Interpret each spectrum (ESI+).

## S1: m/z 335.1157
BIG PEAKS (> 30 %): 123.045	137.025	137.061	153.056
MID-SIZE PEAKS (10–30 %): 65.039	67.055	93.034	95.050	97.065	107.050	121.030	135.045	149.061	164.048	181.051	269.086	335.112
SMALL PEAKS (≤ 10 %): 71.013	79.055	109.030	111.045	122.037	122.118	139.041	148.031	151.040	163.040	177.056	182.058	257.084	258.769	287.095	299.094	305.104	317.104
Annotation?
C17H19O7+; most likely C17H18O7 as [M+H]+. No structure assigned. Estimated probability 0.82. Eluted at 233 s.
Structure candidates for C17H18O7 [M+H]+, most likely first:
COc1cc(CO)ccc1OC(CO)C(=O)c1ccc(O)c(O)c1 (in silico) (0.19)
other (0.81)
Peak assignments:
m/z 335.112 C17H19O7+ precursor
m/z 317.104 C17H17O6+ (loss of H2O)
m/z 305.104 C16H17O6+ (loss of CH2O)
m/z 299.094 C17H15O5+ (loss of 2 H2O)
m/z 257.084 C15H13O4+ (loss of C2H6O3)
m/z 181.051 C9H9O4+
m/z 177.056 C10H9O3+
m/z 163.040 C9H7O3+
m/z 153.056 C8H9O3+
m/z 151.040 C8H7O3+
m/z 149.061 C9H9O2+
m/z 139.041 C7H7O3+
m/z 137.061 C8H9O2+
m/z 137.025 C7H5O3+
m/z 135.045 C8H7O2+
m/z 123.045 C7H7O2+
m/z 121.030 C7H5O2+
m/z 111.045 C6H7O2+
m/z 109.030 C6H5O2+
m/z 107.050 C7H7O+
m/z 97.065 C6H9O+
m/z 95.050 C6H7O+
m/z 93.034 C6H5O+
m/z 79.055 C6H7+
m/z 71.013 C3H3O2+
m/z 67.055 C5H7+
m/z 65.039 C5H5+

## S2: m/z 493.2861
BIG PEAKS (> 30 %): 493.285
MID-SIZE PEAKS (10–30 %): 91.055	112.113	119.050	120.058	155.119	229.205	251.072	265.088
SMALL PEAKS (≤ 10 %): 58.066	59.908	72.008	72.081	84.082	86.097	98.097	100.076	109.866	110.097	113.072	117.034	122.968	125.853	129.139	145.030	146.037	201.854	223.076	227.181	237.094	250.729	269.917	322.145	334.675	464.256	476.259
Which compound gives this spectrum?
C28H37N4O4+; most likely C28H36N4O4 as [M+H]+. No structure assigned. A better scan would help confirm this. Estimated probability 0.74. Eluted at 235 s.
Structure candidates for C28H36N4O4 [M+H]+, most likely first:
O=C1C2c3cc(ccc3OC2c2ccc(O)cc2)C2CC(O)=NCCCN1CCCCNCCCN2 (0.27)
O=C1CC2NCCCCNCCCN(CCCN1)C(=O)C1c3cc2ccc3OC1c1ccc(O)cc1 (0.06)
O=C1CC2NCCCNCCCCN(CCCN1)C(=O)C=Cc1ccc(O)c(c1)Oc1ccc2cc1 (0.06)
O=C1CC2NCCCNCCCCN(CCCN1)C(=O)C1c3c(cccc32)OC1c1ccc(O)cc1 (0.05)
other (0.56)
Peak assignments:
m/z 493.285 C28H37N4O4+ precursor
m/z 476.259 C28H34N3O4+ (loss of NH3)
m/z 464.256 C27H34N3O4+ (loss of CH3N)
m/z 322.145 C20H20NO3+
m/z 265.088 C17H13O3+
m/z 251.072 C16H11O3+
m/z 237.094 C16H13O2+
m/z 229.205 C11H25N4O+
m/z 227.181 C17H23+
m/z 223.076 C15H11O2+
m/z 155.119 C8H15N2O+
m/z 145.030 C9H5O2+
m/z 129.139 C7H17N2+
m/z 119.050 C8H7O+
m/z 117.034 C8H5O+
m/z 113.072 C5H9N2O+
m/z 112.113 C7H14N+
m/z 110.097 C7H12N+
m/z 100.076 C5H10NO+
m/z 98.097 C6H12N+
m/z 91.055 C7H7+
m/z 86.097 C5H12N+
m/z 84.082 C5H10N+
m/z 72.081 C4H10N+
m/z 72.008 C2H2NO2+
m/z 58.066 C3H8N+

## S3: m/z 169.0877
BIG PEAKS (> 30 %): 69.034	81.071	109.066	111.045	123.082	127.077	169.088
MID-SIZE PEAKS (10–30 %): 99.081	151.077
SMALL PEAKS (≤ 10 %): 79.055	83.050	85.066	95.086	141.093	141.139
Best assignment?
C9H13O3+; most likely C9H12O3 as [M+H]+. No structure assigned. A better scan would help confirm this. Estimated probability 0.87. Eluted at 235 s.
Structure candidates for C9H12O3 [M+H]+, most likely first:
3-methyl-2-(3-oxobutyl)-2H-furan-5-one, CC(=O)CCC1OC(=O)C=C1C (0.36)
3,5-dimethyl-5-(2-oxopropyl)furan-2-one, CC(=O)CC1(C)C=C(C)C(=O)O1 (0.09)
CC(=O)CCC1=C(C)COC1=O (in silico) (0.05)
other (0.50)
Peak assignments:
m/z 169.088 C9H13O3+ precursor
m/z 151.077 C9H11O2+ (loss of H2O)
m/z 141.093 C8H13O2+ (loss of CO)
m/z 127.077 C7H11O2+ (loss of C2H2O)
m/z 123.082 C8H11O+ (loss of CH2O2)
m/z 111.045 C6H7O2+ (loss of C3H6O)
m/z 109.066 C7H9O+ (loss of C2H4O2)
m/z 99.081 C6H11O+ (loss of C3H2O2)
m/z 95.086 C7H11+ (loss of C2H2O3)
m/z 85.066 C5H9O+ (loss of C4H4O2)
m/z 83.050 C5H7O+ (loss of C4H6O2)
m/z 81.071 C6H9+ (loss of C3H4O3)
m/z 79.055 C6H7+ (loss of C3H6O3)
m/z 69.034 C4H5O+

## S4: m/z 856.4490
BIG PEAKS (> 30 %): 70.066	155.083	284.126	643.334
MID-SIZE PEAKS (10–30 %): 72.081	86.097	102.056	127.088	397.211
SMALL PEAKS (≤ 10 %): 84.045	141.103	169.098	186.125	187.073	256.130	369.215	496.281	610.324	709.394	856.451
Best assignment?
C37H62N9O14+; most likely C37H61N9O14 as [M+H]+. No structure assigned. A better scan would help confirm this. Estimated probability 0.85. Eluted at 236 s.
Peak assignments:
m/z 856.451 C37H62N9O14+ precursor
m/z 186.125 C8H16N3O2+
m/z 169.098 C8H13N2O2+
m/z 155.083 C7H11N2O2+
m/z 141.103 C7H13N2O+
m/z 127.088 C6H11N2O+
m/z 102.056 C4H8NO2+
m/z 86.097 C5H12N+
m/z 84.045 C4H6NO+
m/z 72.081 C4H10N+
m/z 70.066 C4H8N+

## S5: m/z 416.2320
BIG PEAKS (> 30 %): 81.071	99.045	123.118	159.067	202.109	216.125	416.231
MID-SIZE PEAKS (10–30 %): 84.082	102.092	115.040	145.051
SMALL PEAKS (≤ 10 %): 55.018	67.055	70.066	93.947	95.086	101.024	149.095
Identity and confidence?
C20H34NO8+; most likely C20H33NO8 as [M+H]+. No structure assigned. A better scan would help confirm this. Estimated probability 0.88. Eluted at 236 s.
Peak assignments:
m/z 416.231 C20H34NO8+ precursor
m/z 216.125 C10H18NO4+
m/z 202.109 C9H16NO4+
m/z 159.067 C7H11O4+
m/z 149.095 C10H13O+
m/z 145.051 C6H9O4+
m/z 123.118 C9H15+
m/z 115.040 C5H7O3+
m/z 102.092 C5H12NO+
m/z 101.024 C4H5O3+
m/z 99.045 C5H7O2+
m/z 95.086 C7H11+
m/z 84.082 C5H10N+
m/z 81.071 C6H9+
m/z 70.066 C4H8N+
m/z 67.055 C5H7+
m/z 55.018 C3H3O+

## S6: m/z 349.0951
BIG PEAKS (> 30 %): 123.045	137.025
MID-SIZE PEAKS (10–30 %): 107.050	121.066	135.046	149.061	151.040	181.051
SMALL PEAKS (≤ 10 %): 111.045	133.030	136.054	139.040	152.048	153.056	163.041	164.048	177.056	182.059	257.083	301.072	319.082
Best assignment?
C17H17O8+; most likely C17H16O8 as [M+H]+. No structure assigned. A better scan would help confirm this. Estimated probability 0.86. Eluted at 240 s.
Structure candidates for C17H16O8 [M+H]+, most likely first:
COc1cc(C(=O)O)ccc1OC(CO)C(=O)c1ccc(O)c(O)c1 (in silico) (0.08)
crassifogenin C, O=C(c1ccc(O)c(O)c1)C(O)CC1(c2ccc(O)c(O)c2)OC1O (0.04)
other (0.88)
Peak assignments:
m/z 319.082 C16H15O7+ (loss of CH2O)
m/z 301.072 C16H13O6+ (loss of CH4O2)
m/z 257.083 C15H13O4+ (loss of C2H4O4)
m/z 181.051 C9H9O4+
m/z 177.056 C10H9O3+
m/z 163.041 C9H7O3+
m/z 153.056 C8H9O3+
m/z 151.040 C8H7O3+
m/z 149.061 C9H9O2+
m/z 139.040 C7H7O3+
m/z 137.025 C7H5O3+
m/z 135.046 C8H7O2+
m/z 133.030 C8H5O2+
m/z 123.045 C7H7O2+
m/z 121.066 C8H9O+
m/z 111.045 C6H7O2+
m/z 107.050 C7H7O+

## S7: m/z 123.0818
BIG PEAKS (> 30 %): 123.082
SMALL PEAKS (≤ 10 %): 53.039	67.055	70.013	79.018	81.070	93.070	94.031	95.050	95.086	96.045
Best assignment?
Ion formula probably C8H11O+. A better scan would help confirm this. Estimated probability 0.60. Eluted at 241 s.
Peak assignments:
m/z 123.082 C8H11O+ precursor
m/z 95.086 C7H11+ (loss of CO)
m/z 95.050 C6H7O+ (loss of C2H4)
m/z 93.070 C7H9+ (loss of CH2O)
m/z 81.070 C6H9+ (loss of C2H2O)
m/z 79.018 C5H3O+ (loss of C3H8)
m/z 67.055 C5H7+ (loss of C3H4O)
m/z 53.039 C4H5+ (loss of C4H6O)

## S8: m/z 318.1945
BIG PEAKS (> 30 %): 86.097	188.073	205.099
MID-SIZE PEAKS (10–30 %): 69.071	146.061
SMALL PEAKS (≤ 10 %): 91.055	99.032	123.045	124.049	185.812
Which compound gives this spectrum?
By mass alone: 86.097 C5H12N+, 69.071 C5H9+. Eluted at 241 s.

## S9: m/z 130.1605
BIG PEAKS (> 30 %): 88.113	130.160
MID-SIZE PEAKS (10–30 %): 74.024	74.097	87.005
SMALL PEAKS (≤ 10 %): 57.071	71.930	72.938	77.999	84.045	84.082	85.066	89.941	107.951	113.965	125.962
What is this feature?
Composition C8H20N+; not identified further. A better scan would help confirm this. Estimated probability 0.98. Eluted at 243 s.
Peak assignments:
m/z 130.160 C8H20N+ precursor
m/z 88.113 C5H14N+ (loss of C3H6)
m/z 74.097 C4H12N+ (loss of C4H8)
m/z 57.071 C4H9+ (loss of C4H11N)

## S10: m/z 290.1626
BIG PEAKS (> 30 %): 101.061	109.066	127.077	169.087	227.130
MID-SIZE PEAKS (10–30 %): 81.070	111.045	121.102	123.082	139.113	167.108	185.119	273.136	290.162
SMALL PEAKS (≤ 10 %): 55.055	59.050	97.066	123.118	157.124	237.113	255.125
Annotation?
Ion formula probably C13H24NO6+. A better scan would help confirm this. Estimated probability 0.70. Eluted at 245 s.
Peak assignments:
m/z 290.162 C13H24NO6+ precursor
m/z 273.136 C13H21O6+ (loss of NH3)
m/z 255.125 C13H19O5+ (loss of H2O + NH3)
m/z 237.113 C13H17O4+ (loss of 2 H2O + NH3)
m/z 227.130 C12H19O4+ (loss of CH5NO2)
m/z 185.119 C10H17O3+
m/z 169.087 C9H13O3+
m/z 167.108 C10H15O2+
m/z 157.124 C9H17O2+
m/z 139.113 C9H15O+
m/z 127.077 C7H11O2+
m/z 123.118 C9H15+
m/z 123.082 C8H11O+
m/z 121.102 C9H13+
m/z 111.045 C6H7O2+
m/z 109.066 C7H9O+
m/z 101.061 C5H9O2+
m/z 97.066 C6H9O+
m/z 81.070 C6H9+
m/z 59.050 C3H7O+
m/z 55.055 C4H7+

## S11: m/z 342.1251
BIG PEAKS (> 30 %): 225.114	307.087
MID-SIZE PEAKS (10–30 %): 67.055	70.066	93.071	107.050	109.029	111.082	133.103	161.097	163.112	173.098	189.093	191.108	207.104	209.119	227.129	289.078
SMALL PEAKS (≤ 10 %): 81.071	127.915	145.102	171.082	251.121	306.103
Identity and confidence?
Ion formula probably C12H24NO8S+. Estimated probability 0.59. Eluted at 246 s.
Structure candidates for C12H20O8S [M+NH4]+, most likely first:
O=C(O)CCCCCCCC(=O)CC(C(=O)O)S(=O)(=O)O (in silico) (0.11)
other (0.89)
Peak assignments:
m/z 307.087 C12H19O7S+ (loss of H2O + NH3)
m/z 306.103 C12H20NO6S+ (loss of 2 H2O)
m/z 289.078 C12H17O6S+ (loss of 2 H2O + NH3)
m/z 225.114 C9H21O4S+
m/z 209.119 C9H21O3S+
m/z 207.104 C9H19O3S+
m/z 191.108 C9H19O2S+
m/z 189.093 C9H17O2S+
m/z 171.082 C12H11O+
m/z 163.112 C11H15O+
m/z 161.097 C11H13O+
m/z 145.102 C11H13+
m/z 133.103 C10H13+
m/z 111.082 C7H11O+
m/z 109.029 C6H5O2+
m/z 107.050 C7H7O+
m/z 93.071 C7H9+
m/z 81.071 C6H9+
m/z 67.055 C5H7+

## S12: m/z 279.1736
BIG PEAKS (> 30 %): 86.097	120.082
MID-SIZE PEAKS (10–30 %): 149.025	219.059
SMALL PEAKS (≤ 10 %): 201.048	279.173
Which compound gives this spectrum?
Tentatively H-Ile-Phe, CCC(C)C(N)C(=O)NC(Cc1ccccc1)C(=O)O or a related isomer (C15H22N2O3, [M+H]+). A better scan would help confirm this. Estimated probability 0.62. Eluted at 247 s.
Structure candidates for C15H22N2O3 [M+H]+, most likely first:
H-Ile-Phe, CCC(C)C(N)C(=O)NC(Cc1ccccc1)C(=O)O (0.22)
H-Leu-Phe-OH, CC(C)CC(N)C(=O)NC(Cc1ccccc1)C(=O)O (0.14)
other (0.64)
Peak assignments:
m/z 279.173 C15H23N2O3+ precursor
m/z 149.025 C8H5O3+
m/z 120.082 C8H10N+
m/z 86.097 C5H12N+

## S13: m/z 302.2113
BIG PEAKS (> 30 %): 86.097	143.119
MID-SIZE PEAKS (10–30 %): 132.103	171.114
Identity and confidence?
Ion formula probably C14H28N3O4+. A better scan would help confirm this. Estimated probability 0.69. Eluted at 251 s.
Structure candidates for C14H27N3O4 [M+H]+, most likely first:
CC(C)CC(N)C(=O)NCC(=O)NC(CC(C)C)C(=O)O (0.05)
Gly-Leu-Leu, CC(C)CC(NC(=O)C(CC(C)C)NC(=O)CN)C(=O)O (0.04)
Gly-Leu-Ile, CCC(C)C(NC(=O)C(CC(C)C)NC(=O)CN)C(=O)O (0.04)
other (0.87)
Peak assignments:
m/z 171.114 C8H15N2O2+
m/z 143.119 C7H15N2O+
m/z 132.103 C6H14NO2+
m/z 86.097 C5H12N+

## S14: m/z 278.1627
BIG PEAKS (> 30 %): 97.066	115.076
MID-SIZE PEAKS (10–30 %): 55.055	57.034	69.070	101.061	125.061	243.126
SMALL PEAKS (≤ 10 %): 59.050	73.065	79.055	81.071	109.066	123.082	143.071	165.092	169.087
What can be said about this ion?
C12H24NO6+; most likely C12H20O6 as [M+NH4]+. No structure assigned. A better scan would help confirm this. Estimated probability 0.84. Eluted at 252 s.
Peak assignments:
m/z 243.126 C12H19O5+ (loss of H2O + NH3)
m/z 169.087 C9H13O3+
m/z 165.092 C10H13O2+
m/z 143.071 C7H11O3+
m/z 125.061 C7H9O2+
m/z 123.082 C8H11O+
m/z 115.076 C6H11O2+
m/z 109.066 C7H9O+
m/z 101.061 C5H9O2+
m/z 97.066 C6H9O+
m/z 81.071 C6H9+
m/z 79.055 C6H7+
m/z 73.065 C4H9O+
m/z 69.070 C5H9+
m/z 59.050 C3H7O+
m/z 57.034 C3H5O+
m/z 55.055 C4H7+

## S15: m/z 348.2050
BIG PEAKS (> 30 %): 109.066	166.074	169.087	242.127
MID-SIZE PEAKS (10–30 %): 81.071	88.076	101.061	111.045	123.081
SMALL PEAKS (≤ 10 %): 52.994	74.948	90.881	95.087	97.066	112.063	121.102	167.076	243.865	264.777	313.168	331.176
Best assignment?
Composition C16H30NO7+; not identified further. A better scan would help confirm this. Estimated probability 0.91. Eluted at 252 s.
Peak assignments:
m/z 331.176 C16H27O7+ (loss of NH3)
m/z 313.168 C16H25O6+ (loss of H2O + NH3)
m/z 242.127 C8H20NO7+
m/z 169.087 C9H13O3+
m/z 123.081 C8H11O+
m/z 121.102 C9H13+
m/z 111.045 C6H7O2+
m/z 109.066 C7H9O+
m/z 101.061 C5H9O2+
m/z 97.066 C6H9O+
m/z 95.087 C7H11+
m/z 81.071 C6H9+

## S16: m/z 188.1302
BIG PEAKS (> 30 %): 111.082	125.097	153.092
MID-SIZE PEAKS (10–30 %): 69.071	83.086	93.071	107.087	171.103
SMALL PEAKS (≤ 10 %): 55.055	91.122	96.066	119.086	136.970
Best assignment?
Ion formula probably C9H18NO3+. A better scan would help confirm this. Estimated probability 0.71. Eluted at 253 s.
Peak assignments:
m/z 171.103 C9H15O3+ (loss of NH3)
m/z 153.092 C9H13O2+ (loss of H2O + NH3)
m/z 125.097 C8H13O+ (loss of CH5NO2)
m/z 111.082 C7H11O+ (loss of C2H7NO2)
m/z 107.087 C8H11+ (loss of CH7NO3)
m/z 93.071 C7H9+ (loss of C2H9NO3)
m/z 83.086 C6H11+
m/z 69.071 C5H9+
m/z 55.055 C4H7+

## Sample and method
Organism or sample type: Mus musculus
MS platform: Q Exactive
Study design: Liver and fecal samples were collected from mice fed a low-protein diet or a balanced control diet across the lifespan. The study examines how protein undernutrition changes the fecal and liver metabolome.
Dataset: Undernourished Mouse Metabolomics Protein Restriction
